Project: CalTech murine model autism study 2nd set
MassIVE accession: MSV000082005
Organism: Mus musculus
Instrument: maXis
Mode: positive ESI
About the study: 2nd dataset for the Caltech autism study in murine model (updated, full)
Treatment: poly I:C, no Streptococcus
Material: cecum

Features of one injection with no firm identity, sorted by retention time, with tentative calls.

add_spectrum(id="F1", precursor=358.2699, rtSeconds=160, mz=[86.096, 120.080, 129.102, 130.084, 132.101, 156.078, 199.143, 199.180, 200.182, 201.108, 201.117, 227.138, 227.176, 228.140, 228.177, 245.185, 356.172, 358.270], intensity=[999, 91, 91, 49, 124, 59, 345, 866, 138, 57, 53, 151, 972, 69, 134, 236, 164, 347], annotation=["C5H12N+", "C8H10N+", "C6H13N2O+", "", "", "", "", "C11H23N2O+", "", "", "", "C11H19N2O3+", "C12H23N2O2+", "", "", "C12H25N2O3+", "", "precursor"])
Result: C18H36N3O4+; most likely C18H35N3O4 as [M+H]+. No structure assigned.
Ranked candidates for C18H35N3O4 [M+H]+: Leu-leu-leu, CC(C)CC(N)C(=O)NC(CC(C)C)C(=O)NC(CC(C)C)C(=O)O (0.14); Ile-Ile-Ile, CCC(C)C(N)C(=O)NC(C(=O)NC(C(=O)O)C(C)CC)C(C)CC (0.04); Ile-Leu-Leu, CCC(C)C(N)C(=O)NC(CC(C)C)C(=O)NC(CC(C)C)C(=O)O (0.03); Leu-Ile-Leu, CCC(C)C(NC(=O)C(N)CC(C)C)C(=O)NC(CC(C)C)C(=O)O (0.03); not listed (0.76)

add_spectrum(id="F2", precursor=259.2013, rtSeconds=161, mz=[84.082, 86.097, 87.099, 120.080, 132.076, 145.945, 146.118, 147.118, 152.136, 158.094, 161.098, 174.114, 199.181, 212.129, 215.125, 223.103, 227.174, 259.202], intensity=[17, 999, 51, 21, 17, 17, 518, 52, 19, 19, 19, 17, 46, 16, 23, 17, 32, 972], annotation=["", "C5H12N+", "", "", "", "", "C7H16NO2+", "", "", "", "", "", "C11H23N2O+ loss of C2H4O2", "", "", "", "", "precursor"])
Result: Tentatively Leu-leu-ome, COC(=O)C(CC(C)C)NC(=O)C(N)CC(C)C or a related isomer (C13H26N2O3, [M+H]+). Likely class: Carboxylic acids and derivatives.
Ranked candidates for C13H26N2O3 [M+H]+: Leu-leu-ome, COC(=O)C(CC(C)C)NC(=O)C(N)CC(C)C (0.51); not listed (0.49)

add_spectrum(id="F3", precursor=358.2698, rtSeconds=161, mz=[86.097, 112.110, 120.080, 129.103, 130.086, 146.095, 173.127, 199.144, 199.180, 200.146, 206.113, 227.138, 227.175, 228.179, 245.188, 356.197, 356.224, 358.265], intensity=[621, 130, 171, 156, 215, 110, 134, 291, 688, 116, 143, 300, 999, 146, 211, 164, 140, 321], annotation=["C5H12N+", "", "C8H10N+", "C6H13N2O+", "C6H12NO2+", "", "C8H17N2O2+", "C10H19N2O2+", "C11H23N2O+", "", "C7H16N3O4+", "C11H19N2O3+", "C12H23N2O2+", "", "C15H23N3+•", "", "", ""])
Result: Best ion formula, uncertain: C18H36N3O4+.
Ranked candidates for C18H35N3O4 [M+H]+: Leu-leu-leu, CC(C)CC(N)C(=O)NC(CC(C)C)C(=O)NC(CC(C)C)C(=O)O (0.14); Ile-Ile-Ile, CCC(C)C(N)C(=O)NC(C(=O)NC(C(=O)O)C(C)CC)C(C)CC (0.11); Ile-Leu-Leu, CCC(C)C(N)C(=O)NC(CC(C)C)C(=O)NC(CC(C)C)C(=O)O (0.08); Leu-Ile-Ile, CCC(C)C(NC(=O)C(NC(=O)C(N)CC(C)C)C(C)CC)C(=O)O (0.06); Leu-Leu-Ile, CCC(C)C(NC(=O)C(CC(C)C)NC(=O)C(N)CC(C)C)C(=O)O (0.06); not listed (0.55)

add_spectrum(id="F4", precursor=245.1854, rtSeconds=162, mz=[86.045, 86.097, 87.099, 130.065, 132.100, 134.059, 137.067, 163.140, 185.102, 191.103, 195.022, 199.182, 200.186, 223.144, 227.165, 228.182, 235.135, 245.185], intensity=[16, 947, 36, 25, 46, 18, 22, 19, 17, 23, 17, 48, 40, 18, 19, 29, 35, 999], annotation=["", "C5H12N+", "", "", "", "", "", "", "", "", "", "", "", "", "", "", "", "precursor"])
Result: C12H25N2O3+; most likely C12H24N2O3 as [M+H]+. No structure assigned. Likely class: Carboxylic acids and derivatives. A better scan would help confirm this.
Ranked candidates for C12H24N2O3 [M+H]+: Leucylleucine, CC(C)CC(N)C(=O)NC(CC(C)C)C(=O)O (0.08); H-Leu-Ile-OH, CCC(C)C(NC(=O)C(N)CC(C)C)C(=O)O (0.04); not listed (0.88)

add_spectrum(id="F5", precursor=259.2018, rtSeconds=162, mz=[86.096, 87.078, 117.057, 120.054, 143.088, 144.084, 145.087, 146.118, 155.061, 162.127, 176.021, 178.089, 218.162, 223.154, 224.113, 237.139, 242.070, 259.201], intensity=[999, 90, 131, 119, 111, 122, 96, 973, 93, 96, 93, 84, 90, 99, 87, 90, 93, 338], annotation=["C5H12N+", "", "C8H7N+•", "", "", "", "", "C7H16NO2+", "", "C11H16N+ loss of C2H11NO3", "", "", "", "", "", "", "", "precursor"])
Result: C13H27N2O3+; most likely C13H26N2O3 as [M+H]+. No structure assigned. Likely class: Carboxylic acids and derivatives.
Ranked candidates for C13H26N2O3 [M+H]+: Leu-leu-ome, COC(=O)C(CC(C)C)NC(=O)C(N)CC(C)C (0.14); methyl 2-(3-isopentylureido)-3-methylpentanoate, CCC(C)C(NC(=O)NCCC(C)C)C(=O)OC (0.04); not listed (0.82)

add_spectrum(id="F6", precursor=245.1859, rtSeconds=163, mz=[86.096, 120.079, 133.106, 142.088, 149.057, 157.082, 163.110, 169.061, 183.096, 198.159, 209.122, 215.140, 218.134, 227.134, 232.211, 233.038, 234.064, 245.187], intensity=[999, 41, 41, 88, 43, 49, 38, 46, 38, 74, 36, 39, 43, 50, 39, 49, 38, 762], annotation=["C5H12N+", "", "", "", "", "", "", "", "", "", "", "", "", "", "", "", "", "precursor"])
Result: C12H25N2O3+; most likely C12H24N2O3 as [M+H]+. No structure assigned. Likely class: Carboxylic acids and derivatives.

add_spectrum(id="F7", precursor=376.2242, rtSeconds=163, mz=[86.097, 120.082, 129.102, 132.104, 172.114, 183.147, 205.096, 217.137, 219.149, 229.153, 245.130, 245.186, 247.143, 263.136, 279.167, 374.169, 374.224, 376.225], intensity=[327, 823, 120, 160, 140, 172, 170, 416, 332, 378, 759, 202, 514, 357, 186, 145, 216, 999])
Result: Small ions: 129.102 C6H13N2O+, 86.097 C5H12N+. Commonly read as 86.097 (leucine or isoleucine immonium), though other structures fit. No formula scored well. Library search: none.

add_spectrum(id="F8", precursor=358.2696, rtSeconds=163, mz=[86.097, 87.101, 116.071, 120.080, 199.144, 199.180, 227.136, 227.175, 228.180, 245.148, 245.186, 246.185, 249.101, 316.124, 356.187, 356.219, 356.264, 358.271], intensity=[722, 56, 54, 53, 133, 545, 104, 999, 92, 87, 260, 64, 50, 113, 64, 48, 41, 365], annotation=["C5H12N+", "", "C5H10NO2+", "", "C10H19N2O2+", "C11H23N2O+", "", "C12H23N2O2+", "", "", "C12H25N2O3+", "C16H24NO+", "", "", "", "", "", "precursor"])
Result: C18H36N3O4+; most likely C18H35N3O4 as [M+H]+. No structure assigned.
Ranked candidates for C18H35N3O4 [M+H]+: Leu-leu-leu, CC(C)CC(N)C(=O)NC(CC(C)C)C(=O)NC(CC(C)C)C(=O)O (0.14); Ile-Ile-Ile, CCC(C)C(N)C(=O)NC(C(=O)NC(C(=O)O)C(C)CC)C(C)CC (0.04); Ile-Leu-Leu, CCC(C)C(N)C(=O)NC(CC(C)C)C(=O)NC(CC(C)C)C(=O)O (0.03); Leu-Ile-Leu, CCC(C)C(NC(=O)C(N)CC(C)C)C(=O)NC(CC(C)C)C(=O)O (0.03); not listed (0.76)

add_spectrum(id="F9", precursor=259.2019, rtSeconds=164, mz=[86.096, 93.072, 129.105, 130.087, 146.117, 157.073, 160.127, 171.082, 185.171, 199.182, 204.186, 205.103, 205.133, 242.138, 252.144, 254.217, 256.733, 259.202], intensity=[534, 45, 62, 71, 999, 52, 52, 49, 52, 58, 54, 52, 71, 46, 51, 54, 67, 870], annotation=["C5H12N+", "", "", "", "C7H16NO2+", "", "", "", "", "", "", "", "", "", "", "", "", "precursor"])
Result: C13H27N2O3+; most likely C13H26N2O3 as [M+H]+. No structure assigned. Likely class: Carboxylic acids and derivatives.
Ranked candidates for C13H26N2O3 [M+H]+: Leu-leu-ome, COC(=O)C(CC(C)C)NC(=O)C(N)CC(C)C (0.06); methyl 2-(3-isopentylureido)-3-methylpentanoate, CCC(C)C(NC(=O)NCCC(C)C)C(=O)OC (0.06); CCC(C)C(NC(=O)C(N)CC(C)C)C(=O)OC (in silico) (0.05); not listed (0.83)

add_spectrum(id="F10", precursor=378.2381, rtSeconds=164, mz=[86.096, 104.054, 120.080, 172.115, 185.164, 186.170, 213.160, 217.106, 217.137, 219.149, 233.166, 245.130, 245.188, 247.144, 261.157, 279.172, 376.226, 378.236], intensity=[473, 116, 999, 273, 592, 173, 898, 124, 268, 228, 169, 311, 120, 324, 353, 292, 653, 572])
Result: Small ions: 120.080 C8H10N+, 86.096 C5H12N+. Commonly read as 120.080 (phenylalanine immonium), 86.096 (leucine or isoleucine immonium), though other structures fit. No formula scored well. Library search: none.

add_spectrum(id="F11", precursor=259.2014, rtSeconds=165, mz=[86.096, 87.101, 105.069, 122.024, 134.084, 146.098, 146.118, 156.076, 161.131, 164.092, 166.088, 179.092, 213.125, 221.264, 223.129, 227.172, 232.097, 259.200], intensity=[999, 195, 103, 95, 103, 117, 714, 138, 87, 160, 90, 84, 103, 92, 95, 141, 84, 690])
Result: Small ions: 146.118 C7H16NO2+, 86.096 C5H12N+. Commonly read as 86.096 (leucine or isoleucine immonium), though other structures fit. No formula scored well. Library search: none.

add_spectrum(id="F12", precursor=378.2384, rtSeconds=165, mz=[84.082, 86.097, 120.080, 130.086, 132.104, 166.084, 180.100, 185.165, 213.159, 214.163, 233.166, 261.159, 279.167, 280.170, 358.212, 376.146, 376.221, 378.237], intensity=[65, 439, 287, 84, 66, 122, 88, 758, 999, 97, 151, 120, 249, 82, 68, 73, 144, 417], annotation=["C5H10N+", "C5H12N+", "C8H10N+", "C6H12NO2+", "", "", "", "C10H21N2O+", "C11H21N2O2+", "", "", "C15H21N2O2+", "", "", "", "", "", "precursor"])
Result: Tentatively Val-Leu-Phe, CC(C)CC(NC(=O)C(N)C(C)C)C(=O)NC(Cc1ccccc1)C(=O)O or a related isomer (C20H31N3O4, [M+H]+).

add_spectrum(id="F13", precursor=358.2700, rtSeconds=166, mz=[84.079, 86.097, 110.073, 120.082, 129.097, 130.088, 132.099, 136.075, 145.098, 155.122, 199.145, 199.181, 227.139, 227.174, 228.179, 245.188, 356.192, 358.265], intensity=[63, 967, 57, 49, 67, 62, 64, 85, 49, 49, 105, 771, 108, 999, 87, 140, 65, 307], annotation=["", "C5H12N+", "", "", "", "", "", "C8H10NO+", "C6H13N2O2+", "", "C10H19N2O2+", "C11H23N2O+", "C11H19N2O3+", "", "", "C15H23N3+•", "", ""])
Result: Composition C18H36N3O4+; not identified further.

add_spectrum(id="F14", precursor=279.1702, rtSeconds=167, mz=[86.097, 91.059, 100.076, 113.059, 120.080, 127.081, 128.041, 133.089, 166.086, 175.131, 208.140, 221.113, 235.133, 259.201, 263.152, 264.146, 277.191, 279.171], intensity=[989, 83, 83, 999, 143, 79, 101, 95, 128, 83, 79, 139, 95, 81, 190, 93, 89, 674], annotation=["C5H12N+", "", "C5H10NO+", "C6H9O2+", "C8H10N+", "", "", "", "C9H12NO2+", "", "", "", "C14H19O3+ loss of CH4N2", "", "C15H21NO3+•", "", "", "precursor"])
Result: C15H23N2O3+; most likely C15H22N2O3 as [M+H]+. No structure assigned. Likely class: Carboxylic acids and derivatives.
Ranked candidates for C15H22N2O3 [M+H]+: tolycaine, CCN(CC)CC(=O)Nc1c(C)cccc1C(=O)OC (0.27); H-Leu-Phe-OH, CC(C)CC(N)C(=O)NC(Cc1ccccc1)C(=O)O (0.16); H-Ile-Phe, CCC(C)C(N)C(=O)NC(Cc1ccccc1)C(=O)O (0.08); not listed (0.49)

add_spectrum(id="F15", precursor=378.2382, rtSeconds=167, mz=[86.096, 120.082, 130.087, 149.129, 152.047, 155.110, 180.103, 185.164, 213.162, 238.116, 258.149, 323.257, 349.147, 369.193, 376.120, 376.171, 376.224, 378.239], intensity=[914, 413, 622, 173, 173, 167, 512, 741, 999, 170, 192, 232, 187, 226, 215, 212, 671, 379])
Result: Best ion formula, uncertain: C20H32N3O4+.

add_spectrum(id="F16", precursor=329.1021, rtSeconds=167, mz=[133.068, 167.085, 169.137, 189.055, 195.085, 197.129, 223.075, 241.084, 247.077, 265.085, 269.077, 283.097, 284.104, 293.077, 311.092, 312.095, 327.183, 329.106], intensity=[70, 66, 82, 91, 116, 91, 87, 167, 68, 110, 72, 508, 104, 98, 999, 230, 135, 349], annotation=["", "C13H11+", "", "C11H9O3+", "", "", "C15H11O2+", "", "", "", "", "C17H15O4+ loss of CH2O2", "C17H16O4+•", "", "C18H15O5+ loss of H2O", "", "", "precursor"])
Result: C18H17O6+; most likely C18H16O6 as [M+H]+. No structure assigned.

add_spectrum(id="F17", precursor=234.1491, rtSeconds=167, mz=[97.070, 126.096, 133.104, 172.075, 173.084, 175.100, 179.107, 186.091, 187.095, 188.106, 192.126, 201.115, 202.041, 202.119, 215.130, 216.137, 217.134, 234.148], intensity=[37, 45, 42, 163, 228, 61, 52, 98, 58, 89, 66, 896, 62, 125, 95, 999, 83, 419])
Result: Composition C14H20NO2+; not identified further. A better scan would help confirm this.

add_spectrum(id="F18", precursor=378.2379, rtSeconds=172, mz=[86.097, 93.072, 120.081, 130.061, 135.120, 183.149, 189.114, 202.126, 219.148, 220.154, 247.143, 248.149, 305.243, 323.255, 376.151, 376.196, 376.225, 378.233], intensity=[73, 72, 999, 68, 72, 141, 125, 74, 581, 90, 606, 121, 93, 80, 87, 67, 111, 254], annotation=["C5H12N+", "", "C8H10N+", "C4H8N3O2+", "", "C10H19N2O+", "C12H15NO+•", "", "", "C10H22NO4+", "C14H19N2O2+", "", "", "", "", "", "", ""])
Result: C20H32N3O4+; most likely C20H31N3O4 as [M+H]+. No structure assigned.
Ranked candidates for C20H31N3O4 [M+H]+: Phe-Val-Leu, CC(C)CC(NC(=O)C(NC(=O)C(N)Cc1ccccc1)C(C)C)C(=O)O (0.31); Phe-Val-Ile, CCC(C)C(NC(=O)C(NC(=O)C(N)Cc1ccccc1)C(C)C)C(=O)O (0.10); not listed (0.59)

add_spectrum(id="F19", precursor=392.2533, rtSeconds=172, mz=[86.097, 120.082, 147.116, 159.090, 160.092, 188.070, 199.180, 227.131, 227.175, 228.168, 245.093, 254.083, 279.171, 346.155, 374.153, 390.213, 390.238, 392.258], intensity=[761, 138, 85, 185, 82, 122, 555, 93, 999, 86, 97, 86, 211, 87, 141, 222, 224, 301], annotation=["C5H12N+", "C8H10N+", "", "", "", "C11H10NO2+", "C11H23N2O+", "", "C12H23N2O2+", "", "", "", "C15H23N2O3+", "", "", "", "", "precursor"])
Result: Best ion formula, uncertain: C21H34N3O4+.
Ranked candidates for C21H33N3O4 [M+H]+: Leu-Leu-Phe, CC(C)CC(N)C(=O)NC(CC(C)C)C(=O)NC(Cc1ccccc1)C(=O)O (0.19); Ile-Leu-Phe, CCC(C)C(N)C(=O)NC(CC(C)C)C(=O)NC(Cc1ccccc1)C(=O)O (0.09); Leu-Ile-Phe, CCC(C)C(NC(=O)C(N)CC(C)C)C(=O)NC(Cc1ccccc1)C(=O)O (0.08); Ile-Ile-Phe, CCC(C)C(N)C(=O)NC(C(=O)NC(Cc1ccccc1)C(=O)O)C(C)CC (0.07); CCCCC(N)C(=O)NC(CC(C)C)C(=O)NC(Cc1ccccc1)C(=O)O (0.06); not listed (0.51)

add_spectrum(id="F20", precursor=378.2393, rtSeconds=173, mz=[86.097, 112.113, 119.085, 120.081, 121.085, 121.101, 135.081, 166.086, 183.150, 211.145, 219.150, 231.167, 247.147, 305.244, 317.051, 341.100, 376.229, 378.235], intensity=[422, 326, 137, 999, 188, 175, 96, 159, 768, 546, 503, 166, 959, 141, 105, 103, 409, 467], annotation=["C5H12N+", "C7H14N+", "C9H11+", "C8H10N+", "", "C9H13+", "C9H11O+", "C9H12NO2+", "C10H19N2O+", "C11H19N2O2+", "C13H19N2O+", "", "", "", "", "", "", "precursor"])
Result: C20H32N3O4+; most likely C20H31N3O4 as [M+H]+. No structure assigned.
Ranked candidates for C20H31N3O4 [M+H]+: Phe-Val-Leu, CC(C)CC(NC(=O)C(NC(=O)C(N)Cc1ccccc1)C(C)C)C(=O)O (0.19); Phe-Val-Ile, CCC(C)C(NC(=O)C(NC(=O)C(N)Cc1ccccc1)C(C)C)C(=O)O (0.05); not listed (0.76)

add_spectrum(id="F21", precursor=228.1226, rtSeconds=176, mz=[114.055, 139.040, 147.108, 155.071, 181.128, 182.118, 183.123, 186.136, 195.026, 195.115, 195.145, 196.079, 196.152, 198.072, 217.092, 218.144, 221.133, 228.120], intensity=[230, 76, 118, 104, 87, 999, 87, 84, 76, 120, 76, 120, 92, 109, 78, 101, 76, 171], annotation=["C5H8NO2+", "", "", "", "", "C10H16NO2+ loss of CH2O2", "", "", "", "", "", "", "", "", "", "", "", ""])
Result: C11H18NO4+; most likely C11H17NO4 as [M+H]+. No structure assigned. Likely class: Carboxylic acids and derivatives.

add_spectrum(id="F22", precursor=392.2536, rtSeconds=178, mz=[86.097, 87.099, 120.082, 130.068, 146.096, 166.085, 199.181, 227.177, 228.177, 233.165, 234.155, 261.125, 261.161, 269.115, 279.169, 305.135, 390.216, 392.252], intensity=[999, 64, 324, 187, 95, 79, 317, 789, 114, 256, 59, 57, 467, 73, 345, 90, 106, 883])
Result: Small ions: 146.096 C10H12N+. No formula scored well. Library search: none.

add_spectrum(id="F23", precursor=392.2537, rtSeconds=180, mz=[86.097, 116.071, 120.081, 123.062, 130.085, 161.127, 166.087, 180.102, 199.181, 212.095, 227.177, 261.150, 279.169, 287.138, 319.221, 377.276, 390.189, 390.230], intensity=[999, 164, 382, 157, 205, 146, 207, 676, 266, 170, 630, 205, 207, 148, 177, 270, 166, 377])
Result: Small ions: 166.087 C9H12NO2+, 120.081 C8H10N+, 116.071 C5H10NO2+, 86.097 C5H12N+. Commonly read as 120.081 (phenylalanine immonium), 86.097 (leucine or isoleucine immonium), though other structures fit. No formula scored well. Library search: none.

add_spectrum(id="F24", precursor=247.1534, rtSeconds=181, mz=[91.055, 119.085, 121.101, 125.103, 131.088, 133.103, 134.035, 134.109, 147.119, 165.122, 185.099, 189.105, 192.157, 206.105, 211.129, 215.167, 229.144, 230.146], intensity=[87, 129, 96, 79, 79, 77, 74, 94, 363, 124, 77, 84, 77, 101, 104, 99, 999, 92], annotation=["C7H7+", "C9H11+", "C9H13+", "", "", "", "", "", "", "", "", "", "", "", "", "", "C12H21O4+ loss of H2O", ""])
Result: Best ion formula, uncertain: C12H23O5+.

add_spectrum(id="F25", precursor=286.2389, rtSeconds=183, mz=[81.071, 107.087, 132.085, 152.065, 168.082, 172.133, 184.171, 184.929, 211.152, 250.196, 260.206, 263.114, 268.227, 269.180, 269.234, 274.111, 284.160, 286.238], intensity=[33, 26, 23, 25, 23, 30, 36, 24, 24, 25, 23, 23, 324, 33, 50, 28, 33, 999], annotation=["", "", "", "", "", "C9H18NO2+", "", "", "", "", "", "", "C16H30NO2+ loss of H2O", "", "", "", "", "precursor"])
Result: C16H32NO3+; most likely C16H31NO3 as [M+H]+. No structure assigned. A better scan would help confirm this.
